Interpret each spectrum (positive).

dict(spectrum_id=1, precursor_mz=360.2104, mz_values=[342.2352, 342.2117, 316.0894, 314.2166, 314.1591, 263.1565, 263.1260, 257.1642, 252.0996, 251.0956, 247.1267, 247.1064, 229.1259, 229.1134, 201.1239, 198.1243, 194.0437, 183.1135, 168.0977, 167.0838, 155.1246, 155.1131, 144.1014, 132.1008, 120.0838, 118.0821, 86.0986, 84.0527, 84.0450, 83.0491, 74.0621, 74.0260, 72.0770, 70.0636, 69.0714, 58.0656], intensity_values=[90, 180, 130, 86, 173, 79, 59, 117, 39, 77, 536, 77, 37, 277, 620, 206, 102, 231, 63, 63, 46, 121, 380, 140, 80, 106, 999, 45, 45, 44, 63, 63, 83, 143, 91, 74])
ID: Composition C16H30N3O6+; not identified further. A better scan would help confirm this. RT 10.3 min.

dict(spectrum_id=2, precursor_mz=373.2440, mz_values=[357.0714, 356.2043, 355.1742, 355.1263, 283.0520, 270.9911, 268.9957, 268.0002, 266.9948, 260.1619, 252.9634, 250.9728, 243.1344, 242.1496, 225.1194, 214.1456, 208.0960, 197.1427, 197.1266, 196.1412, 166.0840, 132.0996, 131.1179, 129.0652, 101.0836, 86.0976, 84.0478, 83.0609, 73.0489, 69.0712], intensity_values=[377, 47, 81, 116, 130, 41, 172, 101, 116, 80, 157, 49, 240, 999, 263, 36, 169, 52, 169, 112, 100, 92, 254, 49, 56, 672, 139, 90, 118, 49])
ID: Ion formula probably C17H33N4O5+. RT 10.5 min.
Possible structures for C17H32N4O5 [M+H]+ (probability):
  Leu-Gln-Ile, CCC(C)C(NC(=O)C(CCC(N)=O)NC(=O)C(N)CC(C)C)C(=O)O (0.09)
  Ile-Gln-Ile, CCC(C)C(N)C(=O)NC(CCC(N)=O)C(=O)NC(C(=O)O)C(C)CC (0.08)
  Leu-Gln-Leu, CC(C)CC(N)C(=O)NC(CCC(N)=O)C(=O)NC(CC(C)C)C(=O)O (0.08)
  Gln-Ile-Leu, CCC(C)C(NC(=O)C(N)CCC(N)=O)C(=O)NC(CC(C)C)C(=O)O (0.07)
  Ile-Gln-Leu, CCC(C)C(N)C(=O)NC(CCC(N)=O)C(=O)NC(CC(C)C)C(=O)O (0.06)
  other (0.62)
Peaks:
  260.1619: C11H22N3O4+
  243.1344: C11H19N2O4+
  242.1496: C11H20N3O3+
  225.1194: C6H17N4O5+
  131.1179: C6H15N2O+
  129.0652: C5H9N2O2+
  86.0976: C5H12N+
  83.0609: C4H7N2+

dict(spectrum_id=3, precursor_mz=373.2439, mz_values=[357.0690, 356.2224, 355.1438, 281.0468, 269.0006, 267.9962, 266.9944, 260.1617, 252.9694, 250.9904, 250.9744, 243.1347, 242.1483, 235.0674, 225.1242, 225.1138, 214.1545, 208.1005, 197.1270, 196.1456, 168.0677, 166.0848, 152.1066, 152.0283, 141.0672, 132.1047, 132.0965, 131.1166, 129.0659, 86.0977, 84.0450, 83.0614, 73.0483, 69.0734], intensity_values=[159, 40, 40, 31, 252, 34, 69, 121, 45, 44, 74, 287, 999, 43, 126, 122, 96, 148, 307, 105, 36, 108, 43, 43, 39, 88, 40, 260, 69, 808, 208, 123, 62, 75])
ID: C17H33N4O5+; most likely C17H32N4O5 as [M+H]+. No structure assigned. RT 10.5 min.

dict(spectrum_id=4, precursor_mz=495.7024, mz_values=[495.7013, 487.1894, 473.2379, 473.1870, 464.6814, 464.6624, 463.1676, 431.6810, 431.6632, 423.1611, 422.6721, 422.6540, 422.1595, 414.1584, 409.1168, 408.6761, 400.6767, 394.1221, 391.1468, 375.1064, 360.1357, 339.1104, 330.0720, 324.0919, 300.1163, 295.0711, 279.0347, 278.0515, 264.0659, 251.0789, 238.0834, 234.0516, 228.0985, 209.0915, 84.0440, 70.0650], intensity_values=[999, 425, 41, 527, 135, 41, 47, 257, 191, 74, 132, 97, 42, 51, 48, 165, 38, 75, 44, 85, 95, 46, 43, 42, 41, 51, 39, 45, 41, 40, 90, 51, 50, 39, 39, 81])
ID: Low-mass fragments fit 84.0440 C4H6NO+, 70.0650 C4H8N+. No formula scored well. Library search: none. RT 10.5 min.

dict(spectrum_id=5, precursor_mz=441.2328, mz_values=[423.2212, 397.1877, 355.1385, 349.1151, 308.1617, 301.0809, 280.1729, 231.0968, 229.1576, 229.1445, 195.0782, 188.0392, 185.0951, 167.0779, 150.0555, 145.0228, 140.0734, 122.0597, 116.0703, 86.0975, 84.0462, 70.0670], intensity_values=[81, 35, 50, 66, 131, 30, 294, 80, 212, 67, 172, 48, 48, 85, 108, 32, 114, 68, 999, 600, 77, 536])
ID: C20H33N4O7+; most likely C20H32N4O7 as [M+H]+. No structure assigned. RT 10.4 min.
Possible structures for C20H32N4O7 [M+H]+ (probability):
  CCC(C)C(NC(=O)C(NC(=O)C1CCC(=O)N1)C(C)O)C(=O)N1CCCC1C(=O)O (in silico) (0.05)
  CC(C)CC(NC(=O)C(NC(=O)C1CCC(=O)N1)C(C)O)C(=O)N1CCCC1C(=O)O (in silico) (0.05)
  other (0.90)
Peaks:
  308.1617: C15H22N3O4+
  231.0968: C9H15N2O5+
  195.0782: C12H9N3+•
  150.0555: C8H8NO2+
  122.0597: C7H8NO+
  116.0703: C5H10NO2+
  86.0975: C5H12N+

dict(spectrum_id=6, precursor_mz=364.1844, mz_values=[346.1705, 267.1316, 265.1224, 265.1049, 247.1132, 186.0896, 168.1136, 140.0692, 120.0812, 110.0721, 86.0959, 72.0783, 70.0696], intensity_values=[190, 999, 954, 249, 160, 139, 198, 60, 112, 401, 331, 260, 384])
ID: Low-mass fragments fit 120.0812 C8H10N+, 86.0959 C5H12N+. No formula scored well. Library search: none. RT 10.4 min.

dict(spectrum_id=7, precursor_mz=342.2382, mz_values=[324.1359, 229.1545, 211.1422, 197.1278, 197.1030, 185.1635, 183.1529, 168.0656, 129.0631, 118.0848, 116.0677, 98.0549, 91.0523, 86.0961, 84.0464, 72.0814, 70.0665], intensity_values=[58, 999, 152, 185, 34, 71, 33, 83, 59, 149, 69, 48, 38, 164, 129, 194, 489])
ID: C17H32N3O4+; most likely C17H31N3O4 as [M+H]+. No structure assigned. RT 10.3 min.
Possible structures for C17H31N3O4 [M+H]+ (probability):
  diprotin A, CCC(C)C(N)C(=O)N1CCCC1C(=O)NC(C(=O)O)C(C)CC (0.24)
  other (0.76)
Peaks:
  229.1545: C11H21N2O3+
  197.1278: C10H17N2O2+
  168.0656: C8H10NO3+
  86.0961: C5H12N+
  72.0814: C4H10N+

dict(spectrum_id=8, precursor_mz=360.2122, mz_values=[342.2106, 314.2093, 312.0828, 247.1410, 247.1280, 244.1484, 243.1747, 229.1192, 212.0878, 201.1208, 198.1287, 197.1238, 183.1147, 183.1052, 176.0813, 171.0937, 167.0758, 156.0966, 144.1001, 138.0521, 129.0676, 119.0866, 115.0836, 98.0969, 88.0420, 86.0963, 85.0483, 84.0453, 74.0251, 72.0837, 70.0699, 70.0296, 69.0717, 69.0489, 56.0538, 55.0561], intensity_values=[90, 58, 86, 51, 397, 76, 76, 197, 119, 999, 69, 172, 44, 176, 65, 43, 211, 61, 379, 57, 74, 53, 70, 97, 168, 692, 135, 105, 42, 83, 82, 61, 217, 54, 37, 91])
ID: Ion formula probably C16H30N3O6+. RT 10.4 min.

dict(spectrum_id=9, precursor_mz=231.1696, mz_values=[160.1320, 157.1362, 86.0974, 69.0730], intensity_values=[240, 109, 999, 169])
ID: Ion formula probably C11H23N2O3+. A better scan would help confirm this. RT 10.4 min.
Peaks:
  86.0974: C5H12N+

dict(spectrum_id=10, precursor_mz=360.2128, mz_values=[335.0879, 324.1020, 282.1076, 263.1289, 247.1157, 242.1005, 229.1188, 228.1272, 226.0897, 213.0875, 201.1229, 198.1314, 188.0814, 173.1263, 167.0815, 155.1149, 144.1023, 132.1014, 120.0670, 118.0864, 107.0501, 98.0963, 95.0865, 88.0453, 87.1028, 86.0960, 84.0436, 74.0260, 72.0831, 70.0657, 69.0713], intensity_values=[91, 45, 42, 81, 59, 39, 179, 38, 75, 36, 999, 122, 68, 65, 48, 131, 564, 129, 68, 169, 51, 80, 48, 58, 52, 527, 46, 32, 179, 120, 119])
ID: [M+H]+ of C16H29N3O6; a weak lead is Asp-Leu-Ile, CCC(C)C(NC(=O)C(CC(C)C)NC(=O)C(N)CC(=O)O)C(=O)O or something close to it. A better scan would help confirm this. RT 10.4 min.
Possible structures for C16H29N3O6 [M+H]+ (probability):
  Asp-Ile-Ile, CCC(C)C(NC(=O)C(NC(=O)C(N)CC(=O)O)C(C)CC)C(=O)O (0.10)
  Asp-Leu-Ile, CCC(C)C(NC(=O)C(CC(C)C)NC(=O)C(N)CC(=O)O)C(=O)O (0.07)
  Asp-Leu-Leu, CC(C)CC(NC(=O)C(CC(C)C)NC(=O)C(N)CC(=O)O)C(=O)O (0.07)
  Asp-Ile-Leu, CCC(C)C(NC(=O)C(N)CC(=O)O)C(=O)NC(CC(C)C)C(=O)O (0.07)
  other (0.69)
Peaks:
  263.1289: C15H19O4+
  229.1188: C10H17N2O4+
  201.1229: C9H17N2O3+
  188.0814: C10H10N3O+
  167.0815: C8H11N2O2+
  144.1023: C7H14NO2+
  132.1014: C6H14NO2+
  118.0864: C5H12NO2+
  107.0501: C7H7O+
  98.0963: C6H12N+
  95.0865: C7H11+
  86.0960: C5H12N+
  84.0436: C4H6NO+
  70.0657: C4H8N+

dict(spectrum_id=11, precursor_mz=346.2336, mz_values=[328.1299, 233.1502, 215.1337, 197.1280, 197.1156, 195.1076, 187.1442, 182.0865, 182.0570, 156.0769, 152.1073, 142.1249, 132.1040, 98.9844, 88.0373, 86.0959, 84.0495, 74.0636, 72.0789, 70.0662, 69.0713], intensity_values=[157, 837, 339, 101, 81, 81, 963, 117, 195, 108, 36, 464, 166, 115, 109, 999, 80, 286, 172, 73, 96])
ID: Low-mass fragments fit 86.0959 C5H12N+, 70.0662 C4H8N+. No formula scored well. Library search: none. RT 10.4 min.

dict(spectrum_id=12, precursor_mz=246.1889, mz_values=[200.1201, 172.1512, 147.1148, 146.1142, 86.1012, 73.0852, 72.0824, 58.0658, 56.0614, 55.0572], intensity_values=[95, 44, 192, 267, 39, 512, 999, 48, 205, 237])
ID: Composition C12H25N2O3+; not identified further. What was isolated is the M+1 isotope of that ion. RT 10.3 min.

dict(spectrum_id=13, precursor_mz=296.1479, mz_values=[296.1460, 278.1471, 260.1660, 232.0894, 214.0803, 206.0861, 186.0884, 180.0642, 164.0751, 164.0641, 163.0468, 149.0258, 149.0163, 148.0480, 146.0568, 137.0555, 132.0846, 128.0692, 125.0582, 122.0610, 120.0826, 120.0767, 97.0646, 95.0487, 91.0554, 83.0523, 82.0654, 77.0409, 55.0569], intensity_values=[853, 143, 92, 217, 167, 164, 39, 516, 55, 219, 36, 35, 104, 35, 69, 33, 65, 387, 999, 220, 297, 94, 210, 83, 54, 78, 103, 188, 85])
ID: Low-mass fragments fit 91.0554 C7H7+, 82.0654 C5H8N+. No formula scored well. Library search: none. RT 10.3 min.

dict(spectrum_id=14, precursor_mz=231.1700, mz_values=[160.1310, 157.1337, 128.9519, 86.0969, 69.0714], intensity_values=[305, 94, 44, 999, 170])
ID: Ion formula probably C11H23N2O3+. Likely class: Carboxylic acids and derivatives. A better scan would help confirm this. RT 10.5 min.
Peaks:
  157.1337: C8H17N2O+
  86.0969: C5H12N+

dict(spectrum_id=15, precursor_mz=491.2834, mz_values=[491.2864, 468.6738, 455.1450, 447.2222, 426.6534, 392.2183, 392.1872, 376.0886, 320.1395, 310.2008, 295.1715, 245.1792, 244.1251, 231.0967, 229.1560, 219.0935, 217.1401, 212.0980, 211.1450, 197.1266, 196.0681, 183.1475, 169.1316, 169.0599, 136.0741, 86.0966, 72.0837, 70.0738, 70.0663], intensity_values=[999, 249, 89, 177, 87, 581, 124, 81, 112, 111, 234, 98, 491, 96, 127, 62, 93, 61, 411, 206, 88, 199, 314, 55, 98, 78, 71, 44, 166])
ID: Ion formula probably C25H39N4O6+. RT 10.3 min.
Possible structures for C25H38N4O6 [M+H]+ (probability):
  CC(C)CC(NC(=O)C1CCCN1C(=O)C(N)C(C)C)C(=O)NC(Cc1ccc(O)cc1)C(=O)O (in silico) (0.05)
  CCC(C)C(NC(=O)C(Cc1ccc(O)cc1)NC(=O)C(NC(=O)C1CCCN1)C(C)C)C(=O)O (0.05)
  CCC(C)C(NC(=O)C1CCCN1C(=O)C(N)C(C)C)C(=O)NC(Cc1ccc(O)cc1)C(=O)O (in silico) (0.03)
  other (0.87)
Peaks:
  491.2864: C25H39N4O6+ (precursor)
  447.2222: C22H31N4O6+
  392.2183: C20H30N3O5+
  320.1395: C16H20N2O5+•
  310.2008: C17H28NO4+
  295.1715: C20H23O2+
  245.1792: C16H23NO+•
  244.1251: C19H16+•
  231.0967: C9H15N2O5+
  229.1560: C11H21N2O3+
  219.0935: C15H11N2+
  211.1450: C11H19N2O2+
  169.0599: C7H9N2O3+
  86.0966: C5H12N+
  70.0663: C4H8N+

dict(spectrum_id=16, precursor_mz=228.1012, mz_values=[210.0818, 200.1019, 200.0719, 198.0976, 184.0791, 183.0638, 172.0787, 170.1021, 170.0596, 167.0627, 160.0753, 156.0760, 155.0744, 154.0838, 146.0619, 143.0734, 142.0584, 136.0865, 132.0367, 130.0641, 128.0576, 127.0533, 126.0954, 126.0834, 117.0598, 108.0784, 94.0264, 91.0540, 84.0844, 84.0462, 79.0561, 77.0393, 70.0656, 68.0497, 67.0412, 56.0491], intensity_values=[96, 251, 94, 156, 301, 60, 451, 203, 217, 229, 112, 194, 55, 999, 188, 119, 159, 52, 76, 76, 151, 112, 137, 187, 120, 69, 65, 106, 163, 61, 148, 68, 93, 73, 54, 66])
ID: Low-mass fragments fit 136.0865 C7H10N3+, 91.0540 C7H7+, 77.0393 C6H5+, 70.0656 C4H8N+, 68.0497 C4H6N+, 56.0491 C3H6N+. No formula scored well. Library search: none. RT 10.4 min.

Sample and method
Source given for the study: vinegar
Acquired on: Agilent 5977B,  TripleTOF5600
Material: commercial vinegar
Study: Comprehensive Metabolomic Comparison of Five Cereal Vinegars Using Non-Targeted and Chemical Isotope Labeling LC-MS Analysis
